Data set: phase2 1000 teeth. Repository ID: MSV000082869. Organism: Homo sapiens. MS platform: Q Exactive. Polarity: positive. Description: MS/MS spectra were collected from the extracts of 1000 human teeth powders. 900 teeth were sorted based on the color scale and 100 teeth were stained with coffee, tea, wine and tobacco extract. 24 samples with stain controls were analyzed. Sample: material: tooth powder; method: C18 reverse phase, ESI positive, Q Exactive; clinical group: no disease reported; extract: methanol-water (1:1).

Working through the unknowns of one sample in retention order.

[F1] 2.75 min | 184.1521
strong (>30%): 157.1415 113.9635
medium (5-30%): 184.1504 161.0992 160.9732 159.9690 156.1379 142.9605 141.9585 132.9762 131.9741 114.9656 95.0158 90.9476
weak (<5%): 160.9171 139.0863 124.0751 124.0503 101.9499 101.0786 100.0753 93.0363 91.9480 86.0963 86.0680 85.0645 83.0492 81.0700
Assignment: Ion formula C10H19N2O+; adduct and structure open. What was isolated is the M+1 isotope of that ion.

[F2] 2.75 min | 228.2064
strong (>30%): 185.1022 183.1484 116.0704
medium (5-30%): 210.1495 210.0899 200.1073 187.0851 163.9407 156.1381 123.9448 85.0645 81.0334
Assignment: Best ion formula, uncertain: C12H26N3O+. This scan alone may not settle the call.

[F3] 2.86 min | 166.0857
strong (>30%): 166.0859 [C9H12NO2+ (precursor)] 138.0546 [C7H8NO2+ (C2H4 lost)]
medium (5-30%): 94.0649 [C6H8N+ (C3H4O2 lost)]
weak (<5%): 151.0751 142.9667 124.0754 120.0806 120.0442 110.0598 96.0442
Assignment: Tentatively benzocaine, CCOC(=O)c1ccc(N)cc1 (C9H11NO2, [M+H]+).
Candidates for C9H11NO2 [M+H]+, with the chance of each: benzocaine, CCOC(=O)c1ccc(N)cc1 (0.67); Ethyl 3-aminobenzoate, CCOC(=O)c1cccc(N)c1 (0.10); other (0.23)

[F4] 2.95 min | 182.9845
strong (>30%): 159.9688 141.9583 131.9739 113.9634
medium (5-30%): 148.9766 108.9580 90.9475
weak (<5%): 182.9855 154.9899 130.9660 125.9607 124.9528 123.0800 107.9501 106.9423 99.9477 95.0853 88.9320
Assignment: Reads as inorganic or metal-containing ion.

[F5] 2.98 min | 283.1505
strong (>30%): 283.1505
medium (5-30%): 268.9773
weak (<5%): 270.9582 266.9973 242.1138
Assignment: Ion formula C13H24NaO5+; adduct and structure open. This ion alone may not settle the call.

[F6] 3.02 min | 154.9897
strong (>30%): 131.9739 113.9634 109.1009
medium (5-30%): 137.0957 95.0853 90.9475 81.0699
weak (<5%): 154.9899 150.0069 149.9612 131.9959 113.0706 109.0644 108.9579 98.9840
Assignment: Probably not a sample metabolite as such: iron adduct ion, FeC4H7N2O+.

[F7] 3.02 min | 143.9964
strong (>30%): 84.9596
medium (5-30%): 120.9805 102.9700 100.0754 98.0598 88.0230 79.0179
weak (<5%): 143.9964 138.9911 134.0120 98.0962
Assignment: Probably not a sample metabolite as such: calcium adduct ion, CaC3H6NO3+.

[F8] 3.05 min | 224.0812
strong (>30%): 224.0815 [C13H10N3O+ (precursor)] 207.0547 [C13H7N2O+ (NH3 lost)] 179.0598 [C12H7N2+ (CH3NO lost)]
medium (5-30%): 200.9718 197.0705 [C12H9N2O+ (HCN lost)] 178.0309 177.9560 159.9687 156.9820 155.9744 153.9587 141.9582 131.9737 120.0440 [C7H6NO+] 113.9634
weak (<5%): 182.9617 137.9639 86.0598
Assignment: Tentatively phenazine-1-carboxamide, NC(=O)c1cccc2nc3ccccc3nc12 (C13H9N3O, [M+H]+).
Candidates for C13H9N3O [M+H]+, with the chance of each: phenazine-1-carboxamide, NC(=O)c1cccc2nc3ccccc3nc12 (0.66); other (0.34)

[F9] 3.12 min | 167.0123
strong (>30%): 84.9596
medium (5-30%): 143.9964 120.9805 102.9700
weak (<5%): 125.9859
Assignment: Reads as inorganic or metal-containing ion.

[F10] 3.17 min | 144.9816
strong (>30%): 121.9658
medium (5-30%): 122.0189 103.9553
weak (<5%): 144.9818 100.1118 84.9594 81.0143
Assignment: Reads as inorganic or metal-containing ion.

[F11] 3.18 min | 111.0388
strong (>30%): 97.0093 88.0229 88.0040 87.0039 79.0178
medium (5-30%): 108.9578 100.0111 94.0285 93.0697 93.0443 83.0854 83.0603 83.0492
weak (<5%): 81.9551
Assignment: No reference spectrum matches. Formula: undetermined.

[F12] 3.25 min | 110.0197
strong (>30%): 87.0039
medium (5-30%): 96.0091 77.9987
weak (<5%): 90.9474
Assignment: Probably not a sample metabolite as such: magnesium adduct ion, MgC2H4N3O+. This scan alone may not settle the call.

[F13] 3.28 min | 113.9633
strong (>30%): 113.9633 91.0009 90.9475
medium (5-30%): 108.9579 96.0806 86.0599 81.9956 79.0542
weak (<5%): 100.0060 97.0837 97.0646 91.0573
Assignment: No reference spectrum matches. Formula: undetermined.

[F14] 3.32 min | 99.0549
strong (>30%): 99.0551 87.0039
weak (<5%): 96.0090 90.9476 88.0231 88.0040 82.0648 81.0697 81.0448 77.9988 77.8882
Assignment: Best ion formula, uncertain: C4H7N2O+.

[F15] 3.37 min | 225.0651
strong (>30%): 225.0652 [C13H9N2O2+ (precursor)] 207.0546 [C13H7N2O+ (H2O lost)]
medium (5-30%): 179.0597 [C12H7N2+ (CH2O2 lost)]
Assignment: Likely phenazine-1-carboxylic acid, O=C(O)c1cccc2nc3ccccc3nc12 (C13H8N2O2, [M+H]+).
Candidates for C13H8N2O2 [M+H]+, with the chance of each: phenazine-1-carboxylic acid, O=C(O)c1cccc2nc3ccccc3nc12 (0.90); other (0.10)

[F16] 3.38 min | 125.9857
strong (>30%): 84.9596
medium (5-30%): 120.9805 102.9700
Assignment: Probably not a sample metabolite as such: calcium adduct ion, CaC3H4NO2+.

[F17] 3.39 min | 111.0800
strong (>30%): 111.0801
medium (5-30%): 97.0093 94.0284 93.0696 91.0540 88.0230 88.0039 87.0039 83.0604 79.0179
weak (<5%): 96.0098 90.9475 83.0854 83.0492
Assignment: Ion C7H11O+, likely [M+H]+ of C7H10O; structure open.

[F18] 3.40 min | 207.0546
strong (>30%): 197.0704 179.0599 [C12H7N2+ (CO lost)]
medium (5-30%): 207.0546 [C13H7N2O+ (precursor)]
weak (<5%): 149.1323 120.0806
Assignment: Likely phenazine-1-carboxylic acid, O=C(O)c1cccc2nc3ccccc3nc12 (C13H8N2O2, [M+H-H2O]+).
Candidates for C13H8N2O2 [M+H-H2O]+, with the chance of each: phenazine-1-carboxylic acid, O=C(O)c1cccc2nc3ccccc3nc12 (0.88); other (0.12)

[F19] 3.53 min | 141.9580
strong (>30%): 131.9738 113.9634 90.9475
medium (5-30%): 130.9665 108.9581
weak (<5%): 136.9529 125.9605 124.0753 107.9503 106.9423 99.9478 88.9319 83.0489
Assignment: Reads as inorganic or metal-containing ion.
